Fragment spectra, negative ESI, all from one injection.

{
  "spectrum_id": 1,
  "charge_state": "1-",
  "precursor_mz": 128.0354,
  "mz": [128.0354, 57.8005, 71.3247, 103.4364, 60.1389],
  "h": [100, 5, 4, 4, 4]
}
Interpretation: Ion formula probably C5H6NO3-. A better scan would help confirm this. Retention time: 4.3 min. CE 57.

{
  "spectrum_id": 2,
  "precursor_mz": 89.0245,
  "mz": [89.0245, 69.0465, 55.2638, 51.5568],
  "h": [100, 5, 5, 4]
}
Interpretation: The ion is C3H5O3-. A better scan would help confirm this. Retention time: 4.4 min. CE 57.

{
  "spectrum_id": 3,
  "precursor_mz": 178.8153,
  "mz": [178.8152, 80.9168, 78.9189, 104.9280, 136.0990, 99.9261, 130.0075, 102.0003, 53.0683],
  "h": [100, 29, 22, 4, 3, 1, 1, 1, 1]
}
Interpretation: Likely inorganic or metal-containing ion. Estimated probability 0.80. Retention time: 4.4 min. CE 57.

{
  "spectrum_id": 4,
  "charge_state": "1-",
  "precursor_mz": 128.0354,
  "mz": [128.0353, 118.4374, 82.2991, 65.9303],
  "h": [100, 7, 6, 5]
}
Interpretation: Ion formula probably C5H6NO3-. A better scan would help confirm this. Retention time: 4.4 min. CE 57.

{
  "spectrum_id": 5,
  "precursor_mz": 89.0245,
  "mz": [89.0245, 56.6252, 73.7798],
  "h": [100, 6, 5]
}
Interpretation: The ion is C3H5O3-. A better scan would help confirm this. Retention time: 4.4 min. CE 57.

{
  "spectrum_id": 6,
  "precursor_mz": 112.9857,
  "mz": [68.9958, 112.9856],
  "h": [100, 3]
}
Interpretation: [M-H]- of C2HF3O2; best candidate, uncertain: Trifluoroacetic acid, O=C(O)C(F)(F)F. Likely class: Carboxylic acids and derivatives. A better scan would help confirm this. Estimated probability 0.63. Retention time: 4.5 min. CE 57.
Assigned peaks: 112.9856 C2F3O2- precursor; 68.9958 CF3-
Ranked candidates for C2HF3O2 [M-H]-: Trifluoroacetic acid, O=C(O)C(F)(F)F (0.63); 2,2-difluoro-2-hydroxyacetyl fluoride, O=C(F)C(O)(F)F (0.04); difluoromethyl carbonofluoridate, O=C(F)OC(F)F (0.03); something else (0.30)

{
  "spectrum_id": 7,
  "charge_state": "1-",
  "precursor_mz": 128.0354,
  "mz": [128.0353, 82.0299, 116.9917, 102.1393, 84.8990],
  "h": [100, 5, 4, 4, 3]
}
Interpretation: The ion is C5H6NO3-. Retention time: 4.5 min. CE 57.

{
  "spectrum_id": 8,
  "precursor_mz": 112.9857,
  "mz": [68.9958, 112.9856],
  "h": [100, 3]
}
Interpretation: Likely Trifluoroacetic acid, O=C(O)C(F)(F)F (C2HF3O2, [M-H]-). A better scan would help confirm this. Estimated probability 0.76. Retention time: 4.5 min. CE 57.
Assigned peaks: 112.9856 C2F3O2- precursor; 68.9958 CF3-
Ranked candidates for C2HF3O2 [M-H]-: Trifluoroacetic acid, O=C(O)C(F)(F)F (0.76); something else (0.24)

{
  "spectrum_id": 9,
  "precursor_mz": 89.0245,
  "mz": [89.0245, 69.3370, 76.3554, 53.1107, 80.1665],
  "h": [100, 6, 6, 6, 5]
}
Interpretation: The ion is C3H5O3-. A better scan would help confirm this. Retention time: 4.6 min. CE 57.

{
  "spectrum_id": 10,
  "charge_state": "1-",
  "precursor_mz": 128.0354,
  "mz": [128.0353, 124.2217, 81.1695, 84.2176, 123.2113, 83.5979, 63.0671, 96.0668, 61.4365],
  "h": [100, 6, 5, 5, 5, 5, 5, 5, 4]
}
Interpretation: Ion formula probably C5H6NO3-. A better scan would help confirm this. Retention time: 4.6 min. CE 57.

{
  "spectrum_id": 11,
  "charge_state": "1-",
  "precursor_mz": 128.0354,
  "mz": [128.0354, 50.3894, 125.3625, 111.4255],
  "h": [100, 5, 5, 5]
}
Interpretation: The ion is C5H6NO3-. A better scan would help confirm this. Retention time: 4.7 min. CE 57.

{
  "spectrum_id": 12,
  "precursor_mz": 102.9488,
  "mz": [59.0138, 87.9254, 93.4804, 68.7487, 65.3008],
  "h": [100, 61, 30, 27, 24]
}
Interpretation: Likely inorganic or metal-containing ion. A better scan would help confirm this. Estimated probability 0.78. Retention time: 4.7 min. CE 57.

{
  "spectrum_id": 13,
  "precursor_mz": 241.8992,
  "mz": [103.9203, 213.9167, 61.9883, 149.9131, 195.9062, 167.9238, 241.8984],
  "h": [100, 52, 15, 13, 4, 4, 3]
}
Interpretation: Likely inorganic or metal-containing ion. Estimated probability 0.80. Retention time: 4.7 min. CE 57.

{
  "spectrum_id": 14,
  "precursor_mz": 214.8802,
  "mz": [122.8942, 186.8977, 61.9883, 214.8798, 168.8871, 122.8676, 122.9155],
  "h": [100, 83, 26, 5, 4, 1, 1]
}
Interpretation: Likely inorganic or metal-containing ion. Estimated probability 0.80. Retention time: 4.7 min. CE 57.

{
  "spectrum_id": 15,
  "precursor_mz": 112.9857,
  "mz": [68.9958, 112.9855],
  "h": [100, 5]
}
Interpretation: Likely Trifluoroacetic acid, O=C(O)C(F)(F)F (C2HF3O2, [M-H]-). A better scan would help confirm this. Estimated probability 0.76. Retention time: 4.7 min. CE 57.
Assigned peaks: 112.9855 C2F3O2- precursor; 68.9958 CF3-
Ranked candidates for C2HF3O2 [M-H]-: Trifluoroacetic acid, O=C(O)C(F)(F)F (0.76); something else (0.24)

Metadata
Organism listed for the study: Eggerthella lenta
Acquired on: Thermo Q Exactive HF hybrid Orbitrap
Sample: time: 44; strain: 2243; arg group: HR
Dataset: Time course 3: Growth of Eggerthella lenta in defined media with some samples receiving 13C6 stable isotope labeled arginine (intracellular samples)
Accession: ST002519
